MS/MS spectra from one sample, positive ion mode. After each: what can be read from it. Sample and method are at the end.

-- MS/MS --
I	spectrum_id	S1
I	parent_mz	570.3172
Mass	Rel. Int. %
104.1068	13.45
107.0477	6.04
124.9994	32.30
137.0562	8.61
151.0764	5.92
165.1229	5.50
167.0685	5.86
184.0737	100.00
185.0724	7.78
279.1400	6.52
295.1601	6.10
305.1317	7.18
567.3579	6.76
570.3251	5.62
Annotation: Tentative composition C29H49NO8P+. Retention 3.7 min.
Peaks: m/z 104.1068 C5H14NO+; m/z 124.9994 C2H6O4P+; m/z 184.0737 C5H15NO4P+; m/z 305.1317 C24H17+; m/z 570.3251 C29H49NO8P+ precursor

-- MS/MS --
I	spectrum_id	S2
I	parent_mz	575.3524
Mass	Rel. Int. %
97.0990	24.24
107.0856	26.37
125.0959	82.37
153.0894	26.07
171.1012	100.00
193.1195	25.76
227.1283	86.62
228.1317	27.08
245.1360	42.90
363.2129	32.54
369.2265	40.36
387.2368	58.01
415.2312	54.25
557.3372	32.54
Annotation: Tentative composition C28H51N2O10+. The call may need more than this one scan. Retention 5.0 min.
Peaks: m/z 107.0856 C8H11+; m/z 125.0959 C8H13O+; m/z 171.1012 C9H15O3+; m/z 227.1283 C12H19O4+; m/z 363.2129 C16H31N2O7+; m/z 369.2265 C20H33O6+; m/z 387.2368 C20H35O7+

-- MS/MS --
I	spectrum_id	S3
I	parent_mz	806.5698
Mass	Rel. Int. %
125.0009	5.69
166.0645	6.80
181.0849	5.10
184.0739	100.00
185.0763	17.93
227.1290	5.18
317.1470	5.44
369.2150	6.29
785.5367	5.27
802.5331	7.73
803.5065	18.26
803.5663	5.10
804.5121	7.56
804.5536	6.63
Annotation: Ion C46H81NO8P+, likely [M+H]+ of C46H80NO8P; structure open. Retention 6.7 min.
Peaks: m/z 166.0645 C12H8N+; m/z 181.0849 C10H13O3+; m/z 184.0739 C5H15NO4P+

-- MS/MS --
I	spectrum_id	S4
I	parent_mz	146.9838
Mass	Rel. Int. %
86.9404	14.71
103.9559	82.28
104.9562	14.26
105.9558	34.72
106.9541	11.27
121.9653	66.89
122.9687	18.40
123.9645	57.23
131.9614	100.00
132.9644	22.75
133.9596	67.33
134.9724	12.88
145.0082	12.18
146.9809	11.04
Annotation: Likely inorganic or metal-containing ion. Retention 9.2 min.

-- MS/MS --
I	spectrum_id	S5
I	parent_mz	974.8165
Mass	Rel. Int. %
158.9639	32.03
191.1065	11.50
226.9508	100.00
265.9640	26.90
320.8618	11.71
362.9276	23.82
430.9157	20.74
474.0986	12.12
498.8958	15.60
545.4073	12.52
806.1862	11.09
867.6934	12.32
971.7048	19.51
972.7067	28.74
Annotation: Tentative composition C63H108NO6+. Much of the strong signal is not assigned to this ion. Retention 9.4 min.

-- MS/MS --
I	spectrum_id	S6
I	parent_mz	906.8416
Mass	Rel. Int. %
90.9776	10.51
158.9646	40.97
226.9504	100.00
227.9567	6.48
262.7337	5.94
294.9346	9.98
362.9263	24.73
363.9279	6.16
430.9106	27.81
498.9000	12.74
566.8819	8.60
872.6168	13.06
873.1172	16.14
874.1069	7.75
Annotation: Tentative composition C57H112NO6+. A better scan would help confirm this. Much of the strong signal is not assigned to this ion. Retention 9.5 min.

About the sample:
Source given for the study: LapTop
Mass spectrometer: maXis
Study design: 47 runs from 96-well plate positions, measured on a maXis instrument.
Project: LapTop v2
